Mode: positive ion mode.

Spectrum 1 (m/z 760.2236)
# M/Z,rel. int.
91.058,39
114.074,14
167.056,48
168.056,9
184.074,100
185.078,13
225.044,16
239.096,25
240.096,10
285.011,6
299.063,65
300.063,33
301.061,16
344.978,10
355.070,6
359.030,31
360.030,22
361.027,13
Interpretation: Likely siloxane background ion. (p = 0.95). Retention time: 11.3 min.

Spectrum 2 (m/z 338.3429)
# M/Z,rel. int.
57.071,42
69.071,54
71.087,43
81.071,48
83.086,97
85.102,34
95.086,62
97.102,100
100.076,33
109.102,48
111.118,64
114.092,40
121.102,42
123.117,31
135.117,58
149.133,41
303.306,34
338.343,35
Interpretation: Peaks explained: 135.117 C10H15+, 111.118 C8H15+, 97.102 C7H13+, 95.086 C7H11+, 83.086 C6H11+, 69.071 C5H9+. C22H44NO+; most likely C22H43NO as [M+H]+. No structure assigned. Likely class: Fatty Acyls. (p = 0.87). Retention time: 10.1 min.

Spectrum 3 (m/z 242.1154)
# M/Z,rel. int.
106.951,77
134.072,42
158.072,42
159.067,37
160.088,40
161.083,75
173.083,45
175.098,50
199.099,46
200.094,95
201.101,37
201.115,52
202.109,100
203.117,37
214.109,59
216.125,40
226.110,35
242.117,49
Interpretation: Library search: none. No confident formula. Fragments with one fitting formula: 134.072 C7H8N3+. Retention time: 11.9 min.

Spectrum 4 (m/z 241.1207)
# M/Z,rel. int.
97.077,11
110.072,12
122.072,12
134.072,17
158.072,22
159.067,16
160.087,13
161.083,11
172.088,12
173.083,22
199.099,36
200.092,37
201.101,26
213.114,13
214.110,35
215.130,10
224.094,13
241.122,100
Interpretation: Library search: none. No confident formula. Precursor loses NH3 to 224.094, HCN to 214.110. Fragments with one fitting formula: 158.072 C9H8N3+, 134.072 C7H8N3+, 122.072 C6H8N3+. Retention time: 8.2 min.

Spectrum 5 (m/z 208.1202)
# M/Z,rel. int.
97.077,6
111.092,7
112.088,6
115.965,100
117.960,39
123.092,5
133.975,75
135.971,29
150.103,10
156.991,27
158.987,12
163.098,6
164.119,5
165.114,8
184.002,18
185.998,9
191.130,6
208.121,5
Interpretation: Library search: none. No confident formula. Fragments with one fitting formula: 150.103 C8H12N3+, 111.092 C6H11N2+, 97.077 C5H9N2+. Retention time: 8.1 min.

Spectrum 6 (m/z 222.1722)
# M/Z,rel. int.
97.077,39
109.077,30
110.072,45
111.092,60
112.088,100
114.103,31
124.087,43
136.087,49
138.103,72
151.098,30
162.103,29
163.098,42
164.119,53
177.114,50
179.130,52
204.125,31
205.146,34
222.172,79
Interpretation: Tentative composition C11H20N5+. This spectrum alone may not be enough to confirm it. (p = 0.81). Retention time: 9.2 min.

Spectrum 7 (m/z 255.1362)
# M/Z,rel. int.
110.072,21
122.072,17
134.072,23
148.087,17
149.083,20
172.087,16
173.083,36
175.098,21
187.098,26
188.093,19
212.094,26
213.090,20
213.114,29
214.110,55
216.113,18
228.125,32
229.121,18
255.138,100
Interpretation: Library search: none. Tentative formulas, best first: C13H15N6+ (score 0.70, explains 77%). Top candidate: [M+H]+ of C13H14N6. Under C13H15N6+: main product ions: 228.125 C12H14N5+, 214.110 C11H12N5+, 213.114 C12H13N4+, 173.083 C9H9N4+. Precursor loses HCN to 228.125, C3H6 to 213.090. Retention time: 8.1 min.

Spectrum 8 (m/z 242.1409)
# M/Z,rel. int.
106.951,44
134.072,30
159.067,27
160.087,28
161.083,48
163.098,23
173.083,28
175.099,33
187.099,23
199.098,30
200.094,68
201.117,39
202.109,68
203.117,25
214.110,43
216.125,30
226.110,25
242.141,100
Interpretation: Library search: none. No confident formula. Precursor loses C2H4 to 214.110, C3H6 to 200.094. Fragments with one fitting formula: 161.083 C8H9N4+, 160.087 C9H10N3+, 134.072 C7H8N3+. Retention time: 9.4 min.

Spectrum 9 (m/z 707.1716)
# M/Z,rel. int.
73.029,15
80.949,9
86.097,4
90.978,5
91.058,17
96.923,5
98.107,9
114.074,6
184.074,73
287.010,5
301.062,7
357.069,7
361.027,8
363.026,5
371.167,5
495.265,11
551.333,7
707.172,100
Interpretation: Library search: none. No confident formula. Fragments with one fitting formula: 86.097 C5H12N+, 73.029 C3H5O2+. Retention time: 7.9 min.

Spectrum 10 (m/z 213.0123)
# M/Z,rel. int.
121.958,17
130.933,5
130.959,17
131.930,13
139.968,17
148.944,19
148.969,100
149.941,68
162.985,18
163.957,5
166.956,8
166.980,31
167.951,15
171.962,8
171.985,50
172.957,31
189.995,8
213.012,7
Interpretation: Likely inorganic or metal-containing ion. (p = 0.80). Retention time: 12.7 min.

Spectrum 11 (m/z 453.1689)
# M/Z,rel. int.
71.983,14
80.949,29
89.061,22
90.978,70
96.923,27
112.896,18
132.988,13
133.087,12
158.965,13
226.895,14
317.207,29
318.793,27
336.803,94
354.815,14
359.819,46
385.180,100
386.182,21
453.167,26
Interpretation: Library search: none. No confident formula. Fragments with one fitting formula: 133.087 C6H13O3+, 89.061 C4H9O2+. Often a marker: 89.061 (polyethylene glycol unit); isomers are possible. Retention time: 9.5 min.

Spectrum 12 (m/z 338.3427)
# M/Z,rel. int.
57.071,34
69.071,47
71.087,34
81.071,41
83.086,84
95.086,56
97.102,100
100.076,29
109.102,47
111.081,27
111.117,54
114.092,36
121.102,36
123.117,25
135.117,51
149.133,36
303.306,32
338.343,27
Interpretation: Fragments: 135.117 C10H15+, 111.117 C8H15+, 97.102 C7H13+, 95.086 C7H11+, 83.086 C6H11+, 69.071 C5H9+. C22H44NO+; most likely C22H43NO as [M+H]+. No structure assigned. (p = 0.87). Retention time: 11.0 min.

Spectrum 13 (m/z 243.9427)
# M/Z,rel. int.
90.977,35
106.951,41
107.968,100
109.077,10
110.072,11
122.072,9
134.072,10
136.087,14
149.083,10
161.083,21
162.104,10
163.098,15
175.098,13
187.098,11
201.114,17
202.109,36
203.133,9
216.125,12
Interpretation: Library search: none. No confident formula. Retention time: 12.4 min.

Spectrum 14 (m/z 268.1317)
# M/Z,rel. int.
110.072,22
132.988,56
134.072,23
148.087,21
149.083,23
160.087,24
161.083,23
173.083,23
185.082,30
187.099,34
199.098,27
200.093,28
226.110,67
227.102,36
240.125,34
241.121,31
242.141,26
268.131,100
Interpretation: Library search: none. No confident formula. Precursor loses HCN to 241.121. Fragments with one fitting formula: 161.083 C8H9N4+, 160.087 C9H10N3+, 134.072 C7H8N3+. Retention time: 11.1 min.

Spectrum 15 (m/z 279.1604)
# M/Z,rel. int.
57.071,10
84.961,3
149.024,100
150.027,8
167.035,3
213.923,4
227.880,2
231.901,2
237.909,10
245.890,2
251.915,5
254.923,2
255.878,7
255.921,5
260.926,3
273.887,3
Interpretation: C16H23O4+; most likely C16H22O4 as [M+H]+. No structure assigned. Likely class: Benzene and substituted derivatives. (p = 0.88). Retention time: 12.9 min.
Ranked candidates for C16H22O4 [M+H]+: Diisobutyl phthalate, CC(C)COC(=O)c1ccccc1C(=O)OCC(C)C 22%; Dibutyl phthalate, CCCCOC(=O)c1ccccc1C(=O)OCCCC 11%; Octyl hydrogen phthalate, CCCCCCCCOC(=O)c1ccccc1C(=O)O 6%; other 61%

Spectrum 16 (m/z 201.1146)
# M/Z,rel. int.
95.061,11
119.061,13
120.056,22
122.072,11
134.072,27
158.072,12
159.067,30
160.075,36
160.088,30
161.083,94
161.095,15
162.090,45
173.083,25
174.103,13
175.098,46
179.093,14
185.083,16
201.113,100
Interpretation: Tentative composition C11H13N4+. This spectrum alone may not be enough to confirm it. (p = 0.59). Retention time: 8.2 min.

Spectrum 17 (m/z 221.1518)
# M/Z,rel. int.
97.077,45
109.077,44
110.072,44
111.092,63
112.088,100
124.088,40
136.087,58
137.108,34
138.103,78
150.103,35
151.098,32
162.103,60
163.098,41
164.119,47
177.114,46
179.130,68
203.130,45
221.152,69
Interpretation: C10H17N6+; most likely C10H16N6 as [M+H]+. No structure assigned. (p = 0.81). Retention time: 8.3 min.

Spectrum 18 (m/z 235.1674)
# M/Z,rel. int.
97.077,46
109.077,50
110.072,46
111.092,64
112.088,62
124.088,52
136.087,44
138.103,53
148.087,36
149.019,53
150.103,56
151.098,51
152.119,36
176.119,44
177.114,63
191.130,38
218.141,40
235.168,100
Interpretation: Tentative composition C11H19N6+. Another ion of the same compound would help confirm this. (p = 0.76). Retention time: 10.8 min.

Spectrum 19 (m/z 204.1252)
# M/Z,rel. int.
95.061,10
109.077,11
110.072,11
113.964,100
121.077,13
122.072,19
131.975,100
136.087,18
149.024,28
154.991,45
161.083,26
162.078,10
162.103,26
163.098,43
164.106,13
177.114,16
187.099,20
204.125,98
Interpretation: Tentative composition C10H14N5+. Another ion of the same compound would help confirm this. Retention time: 9.1 min.

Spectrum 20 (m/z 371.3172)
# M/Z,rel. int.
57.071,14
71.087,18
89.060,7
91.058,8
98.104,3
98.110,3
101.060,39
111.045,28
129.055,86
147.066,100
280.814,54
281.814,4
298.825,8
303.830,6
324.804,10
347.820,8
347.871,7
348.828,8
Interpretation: Main product ions: 147.066 C6H11O4+, 129.055 C6H9O3+, 101.060 C5H9O2+. [M+H]+ of C22H42O4; best candidate, uncertain: Di(2-ethylhexyl) adipate, CCCCC(CC)COC(=O)CCCCC(=O)OCC(CC)CCCC. (p = 0.68). Retention time: 13.0 min.
Ranked candidates for C22H42O4 [M+H]+: Di(2-ethylhexyl) adipate, CCCCC(CC)COC(=O)CCCCC(=O)OCC(CC)CCCC 68%; other 32%

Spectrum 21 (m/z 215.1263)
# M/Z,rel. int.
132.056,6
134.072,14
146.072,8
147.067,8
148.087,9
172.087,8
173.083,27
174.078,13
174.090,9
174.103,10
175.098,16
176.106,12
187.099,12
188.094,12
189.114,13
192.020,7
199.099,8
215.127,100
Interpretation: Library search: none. No confident formula. Fragments with one fitting formula: 134.072 C7H8N3+. Retention time: 11.5 min.

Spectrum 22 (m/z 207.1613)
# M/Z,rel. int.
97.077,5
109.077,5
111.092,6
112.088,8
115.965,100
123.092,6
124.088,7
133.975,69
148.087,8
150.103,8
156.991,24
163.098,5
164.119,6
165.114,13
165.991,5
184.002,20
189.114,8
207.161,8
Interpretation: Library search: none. No confident formula. Precursor loses C3H6 to 165.114. Fragments with one fitting formula: 150.103 C8H12N3+, 124.088 C6H10N3+, 112.088 C5H10N3+. Retention time: 8.1 min.

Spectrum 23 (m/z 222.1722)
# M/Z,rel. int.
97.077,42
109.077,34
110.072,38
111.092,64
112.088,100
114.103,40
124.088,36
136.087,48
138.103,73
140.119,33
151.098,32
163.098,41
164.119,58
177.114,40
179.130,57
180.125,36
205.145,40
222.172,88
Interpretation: Tentative composition C11H20N5+. This spectrum alone may not be enough to confirm it. (p = 0.81). Retention time: 8.3 min.

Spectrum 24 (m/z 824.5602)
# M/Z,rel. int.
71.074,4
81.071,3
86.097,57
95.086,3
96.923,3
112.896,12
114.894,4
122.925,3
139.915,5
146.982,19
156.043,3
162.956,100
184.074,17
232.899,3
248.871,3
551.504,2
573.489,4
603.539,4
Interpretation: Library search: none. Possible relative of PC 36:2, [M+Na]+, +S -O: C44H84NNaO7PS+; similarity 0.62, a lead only. No confident formula. Fragments with one fitting formula: 86.097 C5H12N+. Retention time: 12.6 min.

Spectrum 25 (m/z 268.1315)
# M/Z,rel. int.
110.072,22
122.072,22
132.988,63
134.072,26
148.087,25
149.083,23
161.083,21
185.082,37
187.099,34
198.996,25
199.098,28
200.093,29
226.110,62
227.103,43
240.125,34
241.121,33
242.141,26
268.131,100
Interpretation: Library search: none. No confident formula. Precursor loses HCN to 241.121. Fragments with one fitting formula: 149.083 C7H9N4+, 148.087 C8H10N3+, 134.072 C7H8N3+. Retention time: 11.6 min.

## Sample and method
Species: Mus musculus
Mass spectrometer: Q Exactive Plus
Treatment: untreated control
Material: cells
Dose: 0
Strain: Neuro-2a
Study: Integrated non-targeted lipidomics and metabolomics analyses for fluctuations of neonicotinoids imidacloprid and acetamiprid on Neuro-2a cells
